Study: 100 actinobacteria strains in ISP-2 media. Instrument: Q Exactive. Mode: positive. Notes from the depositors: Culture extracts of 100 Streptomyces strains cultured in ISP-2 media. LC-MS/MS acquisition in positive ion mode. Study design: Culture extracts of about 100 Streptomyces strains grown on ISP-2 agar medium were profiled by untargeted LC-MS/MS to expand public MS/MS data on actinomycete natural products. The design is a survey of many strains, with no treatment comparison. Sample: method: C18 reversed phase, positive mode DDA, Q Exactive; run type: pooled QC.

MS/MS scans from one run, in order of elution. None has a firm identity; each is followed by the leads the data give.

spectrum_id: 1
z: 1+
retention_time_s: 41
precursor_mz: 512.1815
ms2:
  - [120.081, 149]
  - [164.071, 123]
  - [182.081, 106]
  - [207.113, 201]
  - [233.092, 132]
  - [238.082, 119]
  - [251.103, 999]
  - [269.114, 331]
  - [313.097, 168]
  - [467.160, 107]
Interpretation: Ion C21H30N5O8S+, likely [M+H]+ of C21H29N5O8S; structure open. Estimated probability 0.81.
Peak assignments: 467.160 = C20H27N4O7S+ (CH3NO lost) | 269.114 = C12H17N2O5+ | 251.103 = C12H15N2O4+ | 238.082 = C10H12N3O4+ | 233.092 = C12H13N2O3+ | 207.113 = C11H15N2O2+ | 182.081 = C9H12NO3+ | 164.071 = C9H10NO2+ | 120.081 = C8H10N+

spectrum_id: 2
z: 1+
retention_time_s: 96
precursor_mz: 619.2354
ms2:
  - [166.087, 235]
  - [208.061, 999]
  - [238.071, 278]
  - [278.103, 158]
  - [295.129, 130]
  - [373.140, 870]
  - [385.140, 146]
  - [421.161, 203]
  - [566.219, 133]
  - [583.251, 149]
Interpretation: Ion C26H39N2O15+, likely [M+H]+ of C26H38N2O15; structure open. Estimated probability 0.81.
Chance of each structure for C26H38N2O15 [M+H]+: O=C(CCC(NCC(=O)C(O)C(OC1OC(CO)C(O)C(O)C1O)C(O)CO)C(=O)O)NC(Cc1ccccc1)C(=O)O (in silico) 11% | none of these 89%
Peak assignments: 566.219 = C24H38O15+• | 421.161 = C20H25N2O8+ (C6H14O7 lost) | 295.129 = C14H19N2O5+ | 278.103 = C14H16NO5+ | 238.071 = C11H12NO5+ | 208.061 = C10H10NO4+ | 166.087 = C9H12NO2+

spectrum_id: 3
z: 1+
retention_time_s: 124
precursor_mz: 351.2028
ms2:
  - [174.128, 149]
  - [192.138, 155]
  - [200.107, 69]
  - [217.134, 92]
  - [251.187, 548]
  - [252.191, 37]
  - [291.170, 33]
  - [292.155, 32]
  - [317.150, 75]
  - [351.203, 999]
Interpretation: Ion C17H27N4O4+, likely [M+H]+ of C17H26N4O4; structure open. Estimated probability 0.83.
Chance of each structure for C17H26N4O4 [M+H]+: NC(N)=NCCCC(O)C(Cc1ccccc1)NC(=O)CCC(=O)O (in silico) 21% | none of these 79%
Peak assignments: 351.203 = C17H27N4O4+ precursor | 292.155 = C16H22NO4+ (CH5N3 lost) | 291.170 = C16H23N2O3+ (CH4N2O lost) | 251.187 = C13H23N4O+ (C4H4O3 lost) | 217.134 = C13H17N2O+ (C4H10N2O3 lost) | 200.107 = C13H14NO+ (C4H13N3O3 lost) | 192.138 = C12H18NO+ (C5H9N3O3 lost) | 174.128 = C12H16N+ (C5H11N3O4 lost)

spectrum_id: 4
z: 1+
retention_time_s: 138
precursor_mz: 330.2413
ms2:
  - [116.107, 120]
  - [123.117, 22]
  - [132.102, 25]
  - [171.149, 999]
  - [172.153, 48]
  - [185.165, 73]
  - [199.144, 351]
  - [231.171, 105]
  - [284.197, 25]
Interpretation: Low-mass fragments fit 116.107 C6H14NO+.

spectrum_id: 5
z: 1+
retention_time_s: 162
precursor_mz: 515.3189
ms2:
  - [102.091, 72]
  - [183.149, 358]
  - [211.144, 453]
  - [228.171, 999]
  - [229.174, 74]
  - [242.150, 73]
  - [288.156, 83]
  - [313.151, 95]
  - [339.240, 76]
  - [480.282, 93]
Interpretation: Ion C23H43N6O7+, likely [M+H]+ of C23H42N6O7; structure open. Estimated probability 0.82.
Peak assignments: 480.282 = C23H38N5O6+ (H2O + NH3 lost) | 339.240 = C17H31N4O3+ (C6H12N2O4 lost) | 313.151 = C13H21N4O5+ | 288.156 = C12H22N3O5+ | 242.150 = C11H20N3O3+ | 228.171 = C11H22N3O2+ | 211.144 = C11H19N2O2+ | 183.149 = C10H19N2O+ | 102.091 = C5H12NO+

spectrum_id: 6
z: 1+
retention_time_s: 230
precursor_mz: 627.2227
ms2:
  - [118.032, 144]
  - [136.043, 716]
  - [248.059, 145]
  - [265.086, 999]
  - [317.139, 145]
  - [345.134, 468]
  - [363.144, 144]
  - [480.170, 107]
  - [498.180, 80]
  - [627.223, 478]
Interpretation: Best ion formula, uncertain: C28H39N2O12S+. Estimated probability 0.56.
Peak assignments: 627.223 = C28H39N2O12S+ precursor | 498.180 = C23H32NO9S+ (C5H7NO3 lost) | 480.170 = C23H30NO8S+ (C5H9NO4 lost) | 248.059 = C9H14NO5S+ | 136.043 = C4H10NO2S+ | 118.032 = C4H8NOS+

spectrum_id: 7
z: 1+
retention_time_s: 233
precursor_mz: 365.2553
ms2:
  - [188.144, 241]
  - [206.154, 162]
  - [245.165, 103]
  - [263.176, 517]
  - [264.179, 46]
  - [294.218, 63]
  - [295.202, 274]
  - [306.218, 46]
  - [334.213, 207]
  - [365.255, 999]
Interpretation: Neutral losses: CH5N to 334.213. Candidate ion formulas, none certain: C19H33N4O3+ (89% of fragment height). If right, neutral C19H32N4O3, [M+H]+. If C19H33N4O3+: assigned ions: 334.213 C18H28N3O3+, 306.218 C17H28N3O2+, 295.202 C16H27N2O3+, 294.218 C16H28N3O2+, 263.176 C15H23N2O2+, 245.165 C15H21N2O+, 206.154 C13H20NO+, 188.144 C13H18N+.

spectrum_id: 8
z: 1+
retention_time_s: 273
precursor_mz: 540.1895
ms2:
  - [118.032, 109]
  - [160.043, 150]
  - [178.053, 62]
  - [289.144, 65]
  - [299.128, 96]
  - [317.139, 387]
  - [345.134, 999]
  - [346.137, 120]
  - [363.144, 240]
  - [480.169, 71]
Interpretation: Ion C25H34NO10S+, likely [M+H]+ of C25H33NO10S; structure open. Estimated probability 0.70.
Peak assignments: 480.169 = C23H30NO8S+ (C2H4O2 lost) | 363.144 = C19H23O7+ (C6H11NO3S lost) | 345.134 = C19H21O6+ (C6H13NO4S lost) | 317.139 = C18H21O5+ | 299.128 = C18H19O4+ | 289.144 = C17H21O4+ | 178.053 = C6H12NO3S+ | 160.043 = C6H10NO2S+ | 118.032 = C4H8NOS+

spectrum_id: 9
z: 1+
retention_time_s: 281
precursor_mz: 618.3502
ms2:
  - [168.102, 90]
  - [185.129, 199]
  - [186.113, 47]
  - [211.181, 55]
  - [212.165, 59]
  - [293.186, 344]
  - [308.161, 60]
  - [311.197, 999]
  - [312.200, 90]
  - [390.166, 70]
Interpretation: Best ion formula, uncertain: C31H48N5O8+. Estimated probability 0.51.
Peak assignments: 390.166 = C19H24N3O6+ | 311.197 = C16H27N2O4+ | 308.161 = C15H22N3O4+ | 293.186 = C16H25N2O3+ | 212.165 = C12H22NO2+ | 211.181 = C12H23N2O+ | 186.113 = C9H16NO3+ | 185.129 = C9H17N2O2+ | 168.102 = C9H14NO2+

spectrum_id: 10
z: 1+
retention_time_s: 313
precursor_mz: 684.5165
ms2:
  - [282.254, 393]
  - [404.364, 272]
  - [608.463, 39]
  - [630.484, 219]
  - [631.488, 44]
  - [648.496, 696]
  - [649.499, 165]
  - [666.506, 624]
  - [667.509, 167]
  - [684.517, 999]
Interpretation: Neutral losses: H2O to 666.506, 2 H2O to 648.496, 3 H2O to 630.484. Candidate ion formulas, none certain: C37H70N3O8+ (79% of fragment height).

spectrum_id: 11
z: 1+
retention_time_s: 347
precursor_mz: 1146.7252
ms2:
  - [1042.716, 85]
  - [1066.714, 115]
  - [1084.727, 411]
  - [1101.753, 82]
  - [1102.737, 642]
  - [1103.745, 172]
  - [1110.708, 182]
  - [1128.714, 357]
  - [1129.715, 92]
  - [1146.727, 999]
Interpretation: Best ion formula, uncertain: C58H104N3O19+. This ion alone may not settle the call. Estimated probability 0.65.
Peak assignments: 1146.727 = C58H104N3O19+ precursor | 1128.714 = C58H102N3O18+ (H2O lost) | 1110.708 = C58H100N3O17+ (2 H2O lost) | 1102.737 = C57H104N3O17+ (CO2 lost) | 1084.727 = C57H102N3O16+ (CH2O3 lost) | 1066.714 = C57H100N3O15+ (CH4O4 lost) | 1042.716 = C55H100N3O15+ (C3H4O4 lost)

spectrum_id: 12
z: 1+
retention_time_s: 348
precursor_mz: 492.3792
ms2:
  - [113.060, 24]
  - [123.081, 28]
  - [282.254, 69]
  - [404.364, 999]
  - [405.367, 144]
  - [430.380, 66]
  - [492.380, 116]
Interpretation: Candidate ion formulas, none certain: C28H50N3O4+ (78% of fragment height).

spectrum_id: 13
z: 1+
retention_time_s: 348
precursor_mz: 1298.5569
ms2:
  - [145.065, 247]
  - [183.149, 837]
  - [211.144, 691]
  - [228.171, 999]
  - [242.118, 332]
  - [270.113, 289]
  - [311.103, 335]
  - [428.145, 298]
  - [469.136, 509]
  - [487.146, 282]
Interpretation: Unassigned.

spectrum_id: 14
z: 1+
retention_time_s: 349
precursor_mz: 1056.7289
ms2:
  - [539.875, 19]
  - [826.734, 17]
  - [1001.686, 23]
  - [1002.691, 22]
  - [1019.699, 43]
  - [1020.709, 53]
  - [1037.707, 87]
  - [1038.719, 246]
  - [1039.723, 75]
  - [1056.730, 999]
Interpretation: Tentatively Amycin B, CNC(=N)NCCCC=CCCCC(C)CC(C)C1OC(=O)C(C)C(O)C=CC(C)C(O)CC(O)C(C)C(O)CCC(C)C(O)CC2(O)OC(CC(O)CC(O)CC(O)C(C)C(O)C=CC=CC1C)CC(O)C2O or a related isomer (C56H101N3O15, [M+H]+). A better scan would help confirm this. Estimated probability 0.60.
Chance of each structure for C56H101N3O15 [M+H]+: Amycin B, CNC(=N)NCCCC=CCCCC(C)CC(C)C1OC(=O)C(C)C(O)C=CC(C)C(O)CC(O)C(C)C(O)CCC(C)C(O)CC2(O)OC(CC(O)CC(O)CC(O)C(C)C(O)C=CC=CC1C)CC(O)C2O 60% | none of these 40%
Peak assignments: 1056.730 = C56H102N3O15+ precursor | 1038.719 = C56H100N3O14+ (H2O lost) | 1020.709 = C56H98N3O13+ (2 H2O lost) | 1019.699 = C56H97N3O13+• | 1001.686 = C53H97N2O15+ (C3H5N lost)

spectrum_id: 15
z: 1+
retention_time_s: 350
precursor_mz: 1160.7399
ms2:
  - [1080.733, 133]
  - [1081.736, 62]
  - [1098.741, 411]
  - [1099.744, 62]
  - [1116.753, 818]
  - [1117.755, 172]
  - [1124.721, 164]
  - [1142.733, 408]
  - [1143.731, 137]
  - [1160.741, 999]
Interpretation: Best ion formula, uncertain: C59H106N3O19+. This ion alone may not settle the call. Estimated probability 0.68.
Peak assignments: 1160.741 = C59H106N3O19+ precursor | 1142.733 = C59H104N3O18+ (H2O lost) | 1124.721 = C59H102N3O17+ (2 H2O lost) | 1116.753 = C58H106N3O17+ (CO2 lost) | 1098.741 = C58H104N3O16+ (CH2O3 lost) | 1080.733 = C58H102N3O15+ (CH4O4 lost)

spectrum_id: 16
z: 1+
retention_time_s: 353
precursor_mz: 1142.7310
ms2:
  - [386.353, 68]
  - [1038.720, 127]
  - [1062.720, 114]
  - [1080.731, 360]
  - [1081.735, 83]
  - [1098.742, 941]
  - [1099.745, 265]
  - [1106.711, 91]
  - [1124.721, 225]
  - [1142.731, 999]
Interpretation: Tentatively Niphimycin, CNC(=N)NCCCC=CCCCC(C)CC(C)C1OC(=O)C(C)C(O)C=CC(C)C(O)CC(O)C(C)C(O)CCC(C)C(O)CC2(O)OC(CC(OC(=O)CC(=O)O)CC(O)CC(O)C(C)C(O)C=CC=CC1C)CC(O)C2O or a related isomer (C59H103N3O18, [M+H]+). Estimated probability 0.52.
Chance of each structure for C59H103N3O18 [M+H]+: Niphimycin, CNC(=N)NCCCC=CCCCC(C)CC(C)C1OC(=O)C(C)C(O)C=CC(C)C(O)CC(O)C(C)C(O)CCC(C)C(O)CC2(O)OC(CC(OC(=O)CC(=O)O)CC(O)CC(O)C(C)C(O)C=CC=CC1C)CC(O)C2O 25% | Scopafungin, CC(CCCC=CCCCN(C)C(=N)N)CC(C)C1OC(=O)C(C)C(O)C=CC(C)C(O)C(C)C(O)C(C)C(O)CCCC(O)CC2(O)OC(CC(OC(=O)CC(=O)O)CC(O)CC(O)C(C)C(O)C=CC=CC1C)CC(O)C2O 21% | niphimycin C, CN=C(N)NCCCC=CCCCC(C)CC(C)C1OC(=O)C(C)C(O)C=CC(C)C(O)CC(O)C(C)C(O)CCC(C)C(O)CC2(O)OC(CC(O)CC(OC(=O)CC(=O)O)CC(O)C(C)C(O)C=CC=CC1C)CC(O)C2O 11% | none of these 43%
Peak assignments: 1142.731 = C59H104N3O18+ precursor | 1124.721 = C59H102N3O17+ (H2O lost) | 1106.711 = C59H100N3O16+ (2 H2O lost) | 1098.742 = C58H104N3O16+ (CO2 lost) | 1080.731 = C58H102N3O15+ (CH2O3 lost) | 1062.720 = C58H100N3O14+ (CH4O4 lost) | 1038.720 = C56H100N3O14+ (C3H4O4 lost) | 386.353 = C25H44N3+

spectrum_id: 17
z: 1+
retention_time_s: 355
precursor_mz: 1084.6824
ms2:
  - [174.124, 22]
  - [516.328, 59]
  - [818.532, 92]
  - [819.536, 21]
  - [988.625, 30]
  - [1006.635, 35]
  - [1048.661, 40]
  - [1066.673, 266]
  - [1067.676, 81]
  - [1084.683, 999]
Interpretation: Neutral losses: H2O to 1066.673, 2 H2O to 1048.661, C6H6 to 1006.635. Low-mass fragments fit 174.124 C7H16N3O2+.

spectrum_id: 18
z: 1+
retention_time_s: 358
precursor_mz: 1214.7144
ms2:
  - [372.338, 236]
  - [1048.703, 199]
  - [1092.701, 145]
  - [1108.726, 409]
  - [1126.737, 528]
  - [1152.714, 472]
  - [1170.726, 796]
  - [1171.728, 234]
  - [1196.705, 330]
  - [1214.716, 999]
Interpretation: Tentatively Malonylniphimycin, CNC(=N)NCCCC=CCCCC(C)CC(C)C1OC(=O)C(C)C(O)C=CC(C)C(O)CC(O)C(C)C(O)CCC(C)C(O)CC2(O)OC(CC(OC(=O)CC(=O)O)CC(O)CC(O)CC(O)C=CC=CC1C)CC(OC(=O)CC(=O)O)C2O or a related isomer (C61H103N3O21, [M+H]+). Class: Carboxylic acids and derivatives. Estimated probability 0.52.
Chance of each structure for C61H103N3O21 [M+H]+: Malonylniphimycin, CNC(=N)NCCCC=CCCCC(C)CC(C)C1OC(=O)C(C)C(O)C=CC(C)C(O)CC(O)C(C)C(O)CCC(C)C(O)CC2(O)OC(CC(OC(=O)CC(=O)O)CC(O)CC(O)CC(O)C=CC=CC1C)CC(OC(=O)CC(=O)O)C2O 18% | none of these 82%
Peak assignments: 1214.716 = C61H104N3O21+ precursor | 1196.705 = C61H102N3O20+ (H2O lost) | 1170.726 = C60H104N3O19+ (CO2 lost) | 1152.714 = C60H102N3O18+ (CH2O3 lost) | 1126.737 = C59H104N3O17+ (C2O4 lost) | 1108.726 = C59H102N3O16+ (C2H2O5 lost) | 372.338 = C24H42N3+

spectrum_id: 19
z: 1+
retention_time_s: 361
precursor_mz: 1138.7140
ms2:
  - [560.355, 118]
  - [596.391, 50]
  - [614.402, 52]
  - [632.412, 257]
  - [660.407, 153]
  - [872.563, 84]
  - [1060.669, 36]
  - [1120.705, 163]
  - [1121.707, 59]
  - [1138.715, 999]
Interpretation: Best ion formula, uncertain: C63H100N3O15+. Estimated probability 0.51.
Peak assignments: 1138.715 = C63H100N3O15+ precursor | 1120.705 = C63H98N3O14+ (H2O lost) | 1060.669 = C57H94N3O15+ (C6H6 lost) | 872.563 = C48H78N3O11+ | 660.407 = C32H58N3O11+ | 632.412 = C31H58N3O10+

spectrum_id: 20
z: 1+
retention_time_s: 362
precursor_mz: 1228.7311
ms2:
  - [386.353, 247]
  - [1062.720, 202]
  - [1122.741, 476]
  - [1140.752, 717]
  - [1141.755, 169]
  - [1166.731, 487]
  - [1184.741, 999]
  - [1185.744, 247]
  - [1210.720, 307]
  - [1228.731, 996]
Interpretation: Tentatively Niphimycin E, CNC(=N)NCCCC=CCCCC(C)CC(C)C1OC(=O)C(C)C(O)C=CC(C)C(O)CC(O)C(C)C(O)CCC(C)C(OC(=O)CC(=O)O)CC2(O)OC(CC(OC(=O)CC(=O)O)CC(O)CC(O)C(C)C(O)C=CC=CC1C)CC(O)C2O or a related isomer (C62H105N3O21, [M+H]+). Class: Carboxylic acids and derivatives. Estimated probability 0.51.
Chance of each structure for C62H105N3O21 [M+H]+: 19-O-malonylniphimycin, CNC(=N)NCCCC=CCCCC(C)CC(C)C1OC(=O)C(C)C(O)C=CC(C)C(O)CC(O)C(C)C(O)CCC(C)C(O)CC2(O)OC(CC(OC(=O)CC(=O)O)CC(O)CC(O)C(C)C(O)C=CC=CC1C)CC(OC(=O)CC(=O)O)C2O 16% | Niphimycin D, CN=C(N)NCCCC=CCCCC(C)CC(C)C1OC(=O)C(C)C(O)C=CC(C)C(O)CC(O)C(C)C(O)CCC(C)C(O)CC2(O)OC(CC(O)CC(OC(=O)CC(=O)O)CC(O)C(C)C(O)C=CC=CC1C)CC(OC(=O)CC(=O)O)C2O 9% | Niphimycin E, CNC(=N)NCCCC=CCCCC(C)CC(C)C1OC(=O)C(C)C(O)C=CC(C)C(O)CC(O)C(C)C(O)CCC(C)C(OC(=O)CC(=O)O)CC2(O)OC(CC(OC(=O)CC(=O)O)CC(O)CC(O)C(C)C(O)C=CC=CC1C)CC(O)C2O 4% | CNC(=N)NCCCC=CCCCC(C)CC(C)C1OC(=O)C(C)C(O)C=CC(C)C(O)CC(O)C(C)C(O)CCC(C)C(O)CC2(O)OC(CC(OC(=O)CC(=O)O)CC(O)CC(O)C(C)C(O)C=CC=CC1C)CC(O)C2OC(=O)CC(=O)O 3% | none of these 68%
Peak assignments: 1228.731 = C62H106N3O21+ precursor | 1210.720 = C62H104N3O20+ (H2O lost) | 1184.741 = C61H106N3O19+ (CO2 lost) | 1166.731 = C61H104N3O18+ (CH2O3 lost) | 1140.752 = C60H106N3O17+ (C2O4 lost) | 1122.741 = C60H104N3O16+ (C2H2O5 lost) | 1062.720 = C58H100N3O14+ (C4H6O7 lost) | 386.353 = C25H44N3+

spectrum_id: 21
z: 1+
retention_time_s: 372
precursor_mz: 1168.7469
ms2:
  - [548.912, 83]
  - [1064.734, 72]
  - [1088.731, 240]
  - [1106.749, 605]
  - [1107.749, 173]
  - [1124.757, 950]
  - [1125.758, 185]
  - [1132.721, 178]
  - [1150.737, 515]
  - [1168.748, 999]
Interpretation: Best ion formula, uncertain: C61H106N3O18+. Estimated probability 0.58.
Peak assignments: 1168.748 = C61H106N3O18+ precursor | 1150.737 = C61H104N3O17+ (H2O lost) | 1124.757 = C60H106N3O16+ (CO2 lost) | 1106.749 = C60H104N3O15+ (CH2O3 lost) | 1088.731 = C57H104N2O17+•

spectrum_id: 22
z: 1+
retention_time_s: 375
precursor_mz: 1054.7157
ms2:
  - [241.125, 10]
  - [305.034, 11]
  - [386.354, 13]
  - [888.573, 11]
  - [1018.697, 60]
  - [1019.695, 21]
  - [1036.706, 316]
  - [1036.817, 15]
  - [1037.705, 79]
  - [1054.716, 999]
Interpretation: Neutral losses: H2O to 1036.706, 2 H2O to 1018.697.

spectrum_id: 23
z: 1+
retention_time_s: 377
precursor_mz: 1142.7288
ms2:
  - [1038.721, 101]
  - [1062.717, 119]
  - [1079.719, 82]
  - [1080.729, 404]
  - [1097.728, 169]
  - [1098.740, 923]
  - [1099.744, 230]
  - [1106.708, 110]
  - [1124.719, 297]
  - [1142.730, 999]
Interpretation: Tentatively Niphimycin, CNC(=N)NCCCC=CCCCC(C)CC(C)C1OC(=O)C(C)C(O)C=CC(C)C(O)CC(O)C(C)C(O)CCC(C)C(O)CC2(O)OC(CC(OC(=O)CC(=O)O)CC(O)CC(O)C(C)C(O)C=CC=CC1C)CC(O)C2O or a related isomer (C59H103N3O18, [M+H]+). Estimated probability 0.52.
Chance of each structure for C59H103N3O18 [M+H]+: Niphimycin, CNC(=N)NCCCC=CCCCC(C)CC(C)C1OC(=O)C(C)C(O)C=CC(C)C(O)CC(O)C(C)C(O)CCC(C)C(O)CC2(O)OC(CC(OC(=O)CC(=O)O)CC(O)CC(O)C(C)C(O)C=CC=CC1C)CC(O)C2O 25% | Scopafungin, CC(CCCC=CCCCN(C)C(=N)N)CC(C)C1OC(=O)C(C)C(O)C=CC(C)C(O)C(C)C(O)C(C)C(O)CCCC(O)CC2(O)OC(CC(OC(=O)CC(=O)O)CC(O)CC(O)C(C)C(O)C=CC=CC1C)CC(O)C2O 21% | niphimycin C, CN=C(N)NCCCC=CCCCC(C)CC(C)C1OC(=O)C(C)C(O)C=CC(C)C(O)CC(O)C(C)C(O)CCC(C)C(O)CC2(O)OC(CC(O)CC(OC(=O)CC(=O)O)CC(O)C(C)C(O)C=CC=CC1C)CC(O)C2O 11% | none of these 43%
Peak assignments: 1142.730 = C59H104N3O18+ precursor | 1124.719 = C59H102N3O17+ (H2O lost) | 1106.708 = C59H100N3O16+ (2 H2O lost) | 1098.740 = C58H104N3O16+ (CO2 lost) | 1038.721 = C56H100N3O14+ (C3H4O4 lost)

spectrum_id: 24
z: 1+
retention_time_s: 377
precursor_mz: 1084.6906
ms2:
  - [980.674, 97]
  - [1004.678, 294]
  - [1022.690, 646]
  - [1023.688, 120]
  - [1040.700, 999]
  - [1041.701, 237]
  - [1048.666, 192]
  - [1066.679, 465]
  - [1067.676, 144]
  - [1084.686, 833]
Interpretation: Neutral losses: H2O to 1066.679, CO2 to 1040.700.

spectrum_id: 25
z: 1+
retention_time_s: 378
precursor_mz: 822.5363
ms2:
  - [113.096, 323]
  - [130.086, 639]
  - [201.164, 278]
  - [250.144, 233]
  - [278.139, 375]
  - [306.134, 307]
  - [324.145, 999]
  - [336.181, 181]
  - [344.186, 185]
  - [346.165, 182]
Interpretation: Best ion formula, uncertain: C45H76NO12+. Estimated probability 0.54.
Chance of each structure for C45H75NO12 [M+H]+: Meridamycin, CCC1=CCC(C(C)=CC(C)C(C)O)OC(=O)C2CCCCN2C(=O)C(=O)C2(O)OC(CCC2C)CC(O)C(C)C(O)CC(O)CC(O)C(C)=CC(C)CC(C)C1O 16% | none of these 84%
Peak assignments: 346.165 = C19H24NO5+ | 344.186 = C20H26NO4+ | 336.181 = C18H26NO5+ | 324.145 = C16H22NO6+ | 306.134 = C16H20NO5+ | 278.139 = C15H20NO4+ | 250.144 = C14H20NO3+ | 201.164 = C15H21+ | 130.086 = C6H12NO2+ | 113.096 = C7H13O+

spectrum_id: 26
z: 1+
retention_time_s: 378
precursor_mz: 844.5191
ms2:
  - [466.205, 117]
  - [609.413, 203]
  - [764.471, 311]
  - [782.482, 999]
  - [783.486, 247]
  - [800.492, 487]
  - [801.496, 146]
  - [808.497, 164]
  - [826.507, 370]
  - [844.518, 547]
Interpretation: Best ion formula, uncertain: C45H75NNaO12+. Estimated probability 0.54.
Peak assignments: 844.518 = C45H75NNaO12+ precursor | 826.507 = C45H73NNaO11+ (H2O lost) | 800.492 = C43H71NNaO11+ (C2H4O lost) | 609.413 = C36H58NaO6+ | 466.205 = C21H33NNaO9+

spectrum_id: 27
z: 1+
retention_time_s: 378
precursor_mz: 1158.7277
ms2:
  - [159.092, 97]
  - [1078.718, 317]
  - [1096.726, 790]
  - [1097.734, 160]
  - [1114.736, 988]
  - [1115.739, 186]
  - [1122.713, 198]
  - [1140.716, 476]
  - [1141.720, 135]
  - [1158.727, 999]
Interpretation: Neutral losses: H2O to 1140.716, CO2 to 1114.736. Low-mass fragments fit 159.092 C10H11N2+.

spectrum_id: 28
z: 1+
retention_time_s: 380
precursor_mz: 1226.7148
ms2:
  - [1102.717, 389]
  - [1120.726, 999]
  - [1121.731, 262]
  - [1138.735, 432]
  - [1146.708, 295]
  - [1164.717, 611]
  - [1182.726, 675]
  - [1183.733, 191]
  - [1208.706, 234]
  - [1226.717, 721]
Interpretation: Neutral losses: H2O to 1208.706, CO2 to 1182.726.

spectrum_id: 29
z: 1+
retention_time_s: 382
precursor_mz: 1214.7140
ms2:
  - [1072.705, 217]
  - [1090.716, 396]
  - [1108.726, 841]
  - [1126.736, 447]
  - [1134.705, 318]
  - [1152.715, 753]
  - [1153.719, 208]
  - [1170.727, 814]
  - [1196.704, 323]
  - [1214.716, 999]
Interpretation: Tentatively Malonylniphimycin, CNC(=N)NCCCC=CCCCC(C)CC(C)C1OC(=O)C(C)C(O)C=CC(C)C(O)CC(O)C(C)C(O)CCC(C)C(O)CC2(O)OC(CC(OC(=O)CC(=O)O)CC(O)CC(O)CC(O)C=CC=CC1C)CC(OC(=O)CC(=O)O)C2O or a related isomer (C61H103N3O21, [M+H]+). Class: Carboxylic acids and derivatives. Estimated probability 0.52.
Chance of each structure for C61H103N3O21 [M+H]+: Malonylniphimycin, CNC(=N)NCCCC=CCCCC(C)CC(C)C1OC(=O)C(C)C(O)C=CC(C)C(O)CC(O)C(C)C(O)CCC(C)C(O)CC2(O)OC(CC(OC(=O)CC(=O)O)CC(O)CC(O)CC(O)C=CC=CC1C)CC(OC(=O)CC(=O)O)C2O 18% | none of these 82%
Peak assignments: 1214.716 = C61H104N3O21+ precursor | 1196.704 = C61H102N3O20+ (H2O lost) | 1170.727 = C60H104N3O19+ (CO2 lost) | 1152.715 = C60H102N3O18+ (CH2O3 lost) | 1134.705 = C60H100N3O17+ (CH4O4 lost) | 1126.736 = C59H104N3O17+ (C2O4 lost) | 1108.726 = C59H102N3O16+ (C2H2O5 lost) | 1090.716 = C59H100N3O15+ (C2H4O6 lost) | 1072.705 = C59H98N3O14+ (C2H6O7 lost)

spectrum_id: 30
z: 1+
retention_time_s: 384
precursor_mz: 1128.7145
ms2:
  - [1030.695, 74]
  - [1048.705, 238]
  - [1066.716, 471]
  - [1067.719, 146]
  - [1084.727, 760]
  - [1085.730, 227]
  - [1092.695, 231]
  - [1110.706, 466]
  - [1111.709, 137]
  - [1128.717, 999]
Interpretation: Ion C58H102N3O18+, likely [M+H]+ of C58H101N3O18; structure open. Estimated probability 0.85.
Peak assignments: 1128.717 = C58H102N3O18+ precursor | 1110.706 = C58H100N3O17+ (H2O lost) | 1092.695 = C58H98N3O16+ (2 H2O lost) | 1084.727 = C57H102N3O16+ (CO2 lost) | 1066.716 = C57H100N3O15+ (CH2O3 lost) | 1048.705 = C57H98N3O14+ (CH4O4 lost) | 1030.695 = C57H96N3O13+ (CH6O5 lost)
